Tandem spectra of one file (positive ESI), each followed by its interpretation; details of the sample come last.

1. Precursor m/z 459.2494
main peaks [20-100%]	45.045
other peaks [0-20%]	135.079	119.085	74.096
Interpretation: Candidate ion formulas, none certain: C25H35N2O6+ (81% of fragment height). Fragments with one fitting formula: 119.085 C9H11+, 74.096 C4H12N+. Observed at 113.9 min.

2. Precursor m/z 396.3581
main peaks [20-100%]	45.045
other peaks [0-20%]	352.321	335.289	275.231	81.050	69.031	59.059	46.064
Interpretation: Candidate ion formulas, none certain: C23H46N3O2+ (55% of fragment height). Fragments with one fitting formula: 59.059 C2H7N2+, 46.064 C2H8N+. Observed at 113.4 min.

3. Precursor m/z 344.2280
main peaks [20-100%]	133.087 [C6H13O3+ (*CCOCCOCCO)]	89.060 [C4H9O2+ (*CCOCCO)]	45.045	45.034 [C2H5O+]
other peaks [0-20%]	327.197	256.128	238.175	227.211	210.182	177.110	95.085 [C7H11+]	91.074 [C4H11O2+ (*CCOCCO)]	90.091	83.082
Interpretation: Likely heptaethylene glycol, OCCOCCOCCOCCOCCOCCOCCO (C14H30O8, [M+NH4]+). A better scan would help confirm this. Observed at 113.1 min.
Candidates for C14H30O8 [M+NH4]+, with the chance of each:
  heptaethylene glycol, OCCOCCOCCOCCOCCOCCOCCO, p=0.82
  not listed, p=0.18

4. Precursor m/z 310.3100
main peaks [20-100%]	238.252 [C16H32N+ (loss of C4H8O)]	205.192	196.174	163.147 [C12H19+]	149.129	141.126 [C9H17O+]	137.131 [C10H17+]	125.132 [C9H17+]	123.116 [C9H15+]	121.099	119.088	111.081 [C7H11O+]	109.101 [C8H13+]	97.100 [C7H13+]	97.064 [C6H9O+]	94.073	85.103	85.064	72.081 [C4H10N+]	69.071	67.053 [C5H7+]	58.061	57.070 [C4H9+]	55.054 [C4H7+]	43.055 [C3H7+]
other peaks [0-20%]	156.137	95.082	83.086 [C6H11+]
Interpretation: A weak lead: FA 20:1 amide, C20H39NO, [M+H]+. Observed at 113.5 min.

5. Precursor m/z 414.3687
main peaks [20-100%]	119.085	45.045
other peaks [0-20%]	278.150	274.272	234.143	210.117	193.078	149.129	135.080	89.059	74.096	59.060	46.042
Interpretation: Candidate ion formulas, none certain: C23H48N3O3+ (71% of fragment height). Fragments with one fitting formula: 89.059 C4H9O2+, 74.096 C4H12N+, 59.060 C2H7N2+. Often a marker: 89.059 (polyethylene glycol unit); isomers are possible. Observed at 113.3 min.

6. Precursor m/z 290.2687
main peaks [20-100%]	290.267 [C16H36NO3+ precursor]	242.246 [C15H32NO+ (loss of CH4O2)]
other peaks [0-20%]	254.244	248.147	231.119	219.174	210.220	183.091	172.956	165.114	163.075	122.078	100.114	88.075 [C4H10NO+]	85.103	71.085 [C5H11+]	69.068	60.041	58.065 [C3H8N+]	56.050 [C3H6N+]	45.033 [C2H5O+]	43.054 [C3H7+]
Interpretation: Best ion formula, uncertain: C16H36NO3+. Observed at 113.4 min.
Candidates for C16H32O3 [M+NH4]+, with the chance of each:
  16-hydroxypalmitic acid, O=C(O)CCCCCCCCCCCCCCCO, p=0.07
  hydroxyhexadecanoate, CCCCCCCCCCCCCCC(O)C(=O)O, p=0.05
  not listed, p=0.88

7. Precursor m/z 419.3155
main peaks [20-100%]	149.021	71.085 [C5H11+]	57.070 [C4H9+]
other peaks [0-20%]	383.138	272.257	167.028	85.104	45.045
Interpretation: Ion C26H43O4+, likely [M+H]+ of C26H42O4; structure open. A better scan would help confirm this. Observed at 113.1 min.
Candidates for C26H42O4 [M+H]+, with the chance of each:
  Diisononyl phthalate, CC(C)CCCCCCOC(=O)c1ccccc1C(=O)OCCCCCCC(C)C, p=0.23
  Bis(3,5,5-trimethylhexyl) phthalate, CC(CCOC(=O)c1ccccc1C(=O)OCCC(C)CC(C)(C)C)CC(C)(C)C, p=0.09
  bis(4,5-dimethylheptyl) benzene-1,2-dicarboxylate, CCC(C)C(C)CCCOC(=O)c1ccccc1C(=O)OCCCC(C)C(C)CC, p=0.07
  bis(4,6-dimethylheptyl) benzene-1,2-dicarboxylate, CC(C)CC(C)CCCOC(=O)c1ccccc1C(=O)OCCCC(C)CC(C)C, p=0.06
  bis(4,5,5-trimethylhexyl) benzene-1,2-dicarboxylate, CC(CCCOC(=O)c1ccccc1C(=O)OCCCC(C)C(C)(C)C)C(C)(C)C, p=0.05
  not listed, p=0.50

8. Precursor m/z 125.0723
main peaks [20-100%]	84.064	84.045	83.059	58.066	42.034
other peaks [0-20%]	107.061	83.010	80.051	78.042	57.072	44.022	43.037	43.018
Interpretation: Neutral losses: H2O to 107.061. Fragments with one fitting formula: 84.045 C4H6NO+, 58.066 C3H8N+, 43.018 C2H3O+, 42.034 C2H4N+. Often a marker: 84.045 (glutamate or glutamine fragment); isomers are possible. Observed at 113.8 min.

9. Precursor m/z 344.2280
main peaks [20-100%]	133.085	89.059 [C4H9O2+]	45.045	45.034 [C2H5O+]
other peaks [0-20%]	344.233	317.004	300.288	287.889	283.259	283.172	272.239	255.208	241.236	227.212	203.109	177.209	177.107	142.088	135.118	122.020	115.056	100.112	69.071	64.928
Interpretation: [M+NH4]+ of C14H30O8; best candidate, uncertain: heptaethylene glycol, OCCOCCOCCOCCOCCOCCOCCO. A better scan would help confirm this. Observed at 113.7 min.
Candidates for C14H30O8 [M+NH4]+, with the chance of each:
  heptaethylene glycol, OCCOCCOCCOCCOCCOCCOCCO, p=0.54
  not listed, p=0.46

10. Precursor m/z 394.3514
main peaks [20-100%]	177.111	134.087	133.086	89.060	45.034 [C2H5O+]
other peaks [0-20%]	351.305	350.300	350.186	332.261	305.258	262.214	227.196	199.189	196.128	195.121	193.119	192.096	167.102	153.088	149.129	45.044
Interpretation: Ion C21H48NO5+, likely [M+NH4]+ of C21H44O5; structure open. A better scan would help confirm this. Observed at 113.6 min.
Candidates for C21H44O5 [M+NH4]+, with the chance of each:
  2-[2-[2-(2-tridecoxyethoxy)ethoxy]ethoxy]ethanol, CCCCCCCCCCCCCOCCOCCOCCOCCO, p=0.14
  CCCCCCCCCCCC(C)OCCOCCOCCOCCO (in silico), p=0.03
  not listed, p=0.83

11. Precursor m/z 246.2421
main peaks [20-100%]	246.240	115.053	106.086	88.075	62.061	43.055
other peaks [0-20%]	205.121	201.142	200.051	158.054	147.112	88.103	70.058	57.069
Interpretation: Candidate ion formulas, none certain: C14H32NO2+ (62% of fragment height). Fragments with one fitting formula: 106.086 C4H12NO2+, 88.075 C4H10NO+, 62.061 C2H8NO+, 57.069 C4H9+, 43.055 C3H7+. Observed at 113.7 min.

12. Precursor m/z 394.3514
main peaks [20-100%]	133.084	110.095	89.060	45.034 [C2H5O+]
other peaks [0-20%]	195.119	169.081	90.057	45.059
Interpretation: The ion is C21H48NO5+. A better scan would help confirm this. Observed at 113.2 min.

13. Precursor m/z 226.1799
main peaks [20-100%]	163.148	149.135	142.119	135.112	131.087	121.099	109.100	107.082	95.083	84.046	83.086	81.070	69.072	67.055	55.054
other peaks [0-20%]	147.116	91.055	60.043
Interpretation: The ion is C13H24NO2+. A better scan would help confirm this. Much of the strong signal is not assigned to this ion. Observed at 113.5 min.

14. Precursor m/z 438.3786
main peaks [20-100%]	239.147	133.085	90.062	89.060	45.034 [C2H5O+]	43.018 [C2H3O+]
other peaks [0-20%]	421.410	403.328	306.196	248.216	240.000	238.122	235.158	220.181 [C15H24O+•]	218.141	151.091	137.058	134.085	128.067	123.079 [C8H11O+]	107.070 [C4H11O3+]
Interpretation: Best ion formula, uncertain: C23H52NO6+. Observed at 113.8 min.
Candidates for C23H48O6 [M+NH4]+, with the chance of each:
  2-[2-[2-[2-(2-tridecoxyethoxy)ethoxy]ethoxy]ethoxy]ethanol, CCCCCCCCCCCCCOCCOCCOCCOCCOCCO, p=0.39
  not listed, p=0.61

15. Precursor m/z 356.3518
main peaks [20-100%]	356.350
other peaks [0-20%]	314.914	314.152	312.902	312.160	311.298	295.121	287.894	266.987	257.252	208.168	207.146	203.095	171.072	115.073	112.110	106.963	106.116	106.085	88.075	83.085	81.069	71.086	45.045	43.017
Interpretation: Best ion formula, uncertain: C22H46NO2+. Observed at 113.6 min.

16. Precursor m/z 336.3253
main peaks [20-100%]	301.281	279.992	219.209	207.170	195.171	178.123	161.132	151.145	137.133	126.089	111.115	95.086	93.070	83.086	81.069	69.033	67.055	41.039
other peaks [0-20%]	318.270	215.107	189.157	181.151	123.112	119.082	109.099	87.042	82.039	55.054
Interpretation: Best ion formula, uncertain: C22H42NO+. Observed at 113.0 min.

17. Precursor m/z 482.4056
main peaks [20-100%]	283.174 [C12H27O7+]	240.238	133.082	89.060	45.034 [C2H5O+]
other peaks [0-20%]	439.381	438.824	422.362	313.012	283.146	249.110	195.122 [C8H19O5+]	177.111	71.083	59.061	45.045
Interpretation: Best ion formula, uncertain: C25H56NO7+. The call may need more than this one scan. Observed at 113.0 min.
Candidates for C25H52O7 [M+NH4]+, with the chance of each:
  CCCCCCCCCCCCCOCCOCCOCCOCCOCCOCCO, p=0.14
  CCCCCCCCCCCC(C)OCCOCCOCCOCCOCCOCCO (in silico), p=0.03
  not listed, p=0.83

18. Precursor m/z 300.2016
main peaks [20-100%]	210.182	89.060 [C4H9O2+ (*CCOCCO)]	45.034 [C2H5O+]
other peaks [0-20%]	239.152	230.141	133.086 [C6H13O3+ (*CCOCCOCCO)]	95.086 [C7H11+]	95.062	83.084 [C6H11+]	43.018 [C2H3O+]
Interpretation: Likely Hexaethylene glycol, OCCOCCOCCOCCOCCOCCO (C12H26O7, [M+NH4]+). Observed at 113.4 min.
Candidates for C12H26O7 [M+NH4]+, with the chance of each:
  Hexaethylene glycol, OCCOCCOCCOCCOCCOCCO, p=0.87
  not listed, p=0.13

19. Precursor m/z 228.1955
main peaks [20-100%]	211.188	99.081 [C6H11O+]	95.086 [C7H11+]	83.086 [C6H11+]	81.069 [C6H9+]	69.069 [C5H9+]	67.057	55.054 [C4H7+]
other peaks [0-20%]	212.063	152.179	135.113	126.128 [C8H16N+]	109.101 [C8H13+]	97.102 [C7H13+]	93.069 [C7H9+]	82.062	68.056	67.080	60.081 [C3H10N+]	60.044 [C2H6NO+]
Interpretation: Ion C13H26NO2+, likely [M+H]+ of C13H25NO2; structure open. Observed at 113.2 min.

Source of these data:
Species: Homo sapiens
Instrument: 6545 Q-TOF LC/MS
Sample metadata: dose: 5 uL injection
Title: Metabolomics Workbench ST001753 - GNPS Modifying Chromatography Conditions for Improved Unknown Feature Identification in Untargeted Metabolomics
Keywords: GNPS
Accession: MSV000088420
